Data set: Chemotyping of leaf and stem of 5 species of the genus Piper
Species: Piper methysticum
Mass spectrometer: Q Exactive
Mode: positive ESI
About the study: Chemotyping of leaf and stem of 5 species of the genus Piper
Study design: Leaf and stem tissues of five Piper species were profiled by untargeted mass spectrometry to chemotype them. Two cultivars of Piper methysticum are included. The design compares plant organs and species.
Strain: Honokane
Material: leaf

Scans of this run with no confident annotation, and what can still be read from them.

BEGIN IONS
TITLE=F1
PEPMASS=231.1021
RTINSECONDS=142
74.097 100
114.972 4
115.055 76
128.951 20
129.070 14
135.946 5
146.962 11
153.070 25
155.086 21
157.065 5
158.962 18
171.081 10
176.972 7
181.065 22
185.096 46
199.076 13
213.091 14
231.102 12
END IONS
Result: Tentatively Kawain, COC1=CC(=O)OC(C=Cc2ccccc2)C1 (C14H14O3, [M+H]+). Likely class: Kavalactones. (p = 0.52).
Chance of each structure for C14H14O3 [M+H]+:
  52% Kawain, COC1=CC(=O)OC(C=Cc2ccccc2)C1
  7% 3-(methoxymethylidene)-5-[(E)-2-phenylethenyl]oxolan-2-one, COC=C1CC(C=Cc2ccccc2)OC1=O
  41% other

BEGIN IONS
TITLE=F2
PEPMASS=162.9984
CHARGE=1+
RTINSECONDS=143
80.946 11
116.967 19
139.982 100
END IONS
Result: Reads as inorganic or metal-containing ion. (p = 0.80)

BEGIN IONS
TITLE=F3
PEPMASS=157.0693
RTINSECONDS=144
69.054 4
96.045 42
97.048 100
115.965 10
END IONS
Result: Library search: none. No formula scored well. Neutral losses: C2H4O2 to 97.048.

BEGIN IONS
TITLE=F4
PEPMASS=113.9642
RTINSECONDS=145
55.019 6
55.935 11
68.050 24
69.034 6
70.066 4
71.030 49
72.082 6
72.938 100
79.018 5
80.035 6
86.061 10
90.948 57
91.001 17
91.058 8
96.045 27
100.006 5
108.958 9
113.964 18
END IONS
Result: Reads as iron adduct ion (FeC2H4NO+). (p = 0.97)

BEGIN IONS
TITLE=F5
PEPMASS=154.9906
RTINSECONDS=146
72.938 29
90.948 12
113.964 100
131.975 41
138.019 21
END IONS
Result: Reads as inorganic or metal-containing ion. (p = 0.80)

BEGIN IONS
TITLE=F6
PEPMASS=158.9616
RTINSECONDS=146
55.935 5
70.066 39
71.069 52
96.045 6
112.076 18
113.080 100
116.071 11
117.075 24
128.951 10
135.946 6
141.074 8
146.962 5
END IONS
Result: Reads as inorganic or metal-containing ion. This scan alone may not settle the call. (p = 0.78)

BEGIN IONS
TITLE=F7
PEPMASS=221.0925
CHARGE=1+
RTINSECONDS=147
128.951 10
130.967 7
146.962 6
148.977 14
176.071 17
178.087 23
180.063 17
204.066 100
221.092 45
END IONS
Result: Ion C11H13N2O3+, likely [M+H]+ of C11H12N2O3; structure open. (p = 0.83)

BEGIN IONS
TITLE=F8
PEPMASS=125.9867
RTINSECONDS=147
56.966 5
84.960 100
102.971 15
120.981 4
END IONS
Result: Reads as calcium adduct ion (CaC3H4NO2+). (p = 0.65)

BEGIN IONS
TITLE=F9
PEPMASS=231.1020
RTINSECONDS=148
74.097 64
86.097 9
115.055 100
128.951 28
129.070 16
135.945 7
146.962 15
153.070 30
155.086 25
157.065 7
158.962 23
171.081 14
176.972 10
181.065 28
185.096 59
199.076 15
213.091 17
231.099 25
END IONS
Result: Tentatively Kawain, COC1=CC(=O)OC(C=Cc2ccccc2)C1 (C14H14O3, [M+H]+). Likely class: Kavalactones. (p = 0.53).
Chance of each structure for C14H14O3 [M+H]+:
  53% Kawain, COC1=CC(=O)OC(C=Cc2ccccc2)C1
  7% 3-(methoxymethylidene)-5-[(E)-2-phenylethenyl]oxolan-2-one, COC=C1CC(C=Cc2ccccc2)OC1=O
  40% other

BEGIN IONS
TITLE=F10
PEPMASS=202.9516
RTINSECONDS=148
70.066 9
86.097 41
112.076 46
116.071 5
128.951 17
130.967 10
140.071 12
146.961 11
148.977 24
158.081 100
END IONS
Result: Reads as inorganic or metal-containing ion. This scan alone may not settle the call. (p = 0.78)

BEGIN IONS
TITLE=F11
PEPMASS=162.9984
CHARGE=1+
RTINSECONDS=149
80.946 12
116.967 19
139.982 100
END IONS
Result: Reads as inorganic or metal-containing ion. (p = 0.80)

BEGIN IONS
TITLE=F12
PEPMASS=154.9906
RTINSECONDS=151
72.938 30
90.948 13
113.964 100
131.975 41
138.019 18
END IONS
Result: Reads as inorganic or metal-containing ion. (p = 0.80)

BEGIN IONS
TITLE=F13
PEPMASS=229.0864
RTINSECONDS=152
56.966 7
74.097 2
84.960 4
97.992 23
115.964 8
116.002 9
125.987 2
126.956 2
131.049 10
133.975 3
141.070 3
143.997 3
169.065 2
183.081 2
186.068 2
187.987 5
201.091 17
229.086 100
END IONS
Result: Composition C14H13O3+; not identified further.

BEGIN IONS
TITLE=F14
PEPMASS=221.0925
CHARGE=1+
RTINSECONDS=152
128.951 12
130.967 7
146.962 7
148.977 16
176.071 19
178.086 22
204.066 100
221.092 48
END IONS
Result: Ion C11H13N2O3+, likely [M+H]+ of C11H12N2O3; structure open. (p = 0.83)

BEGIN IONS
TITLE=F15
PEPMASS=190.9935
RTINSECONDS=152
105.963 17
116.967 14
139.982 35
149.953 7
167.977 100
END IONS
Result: Reads as inorganic or metal-containing ion. (p = 0.80)
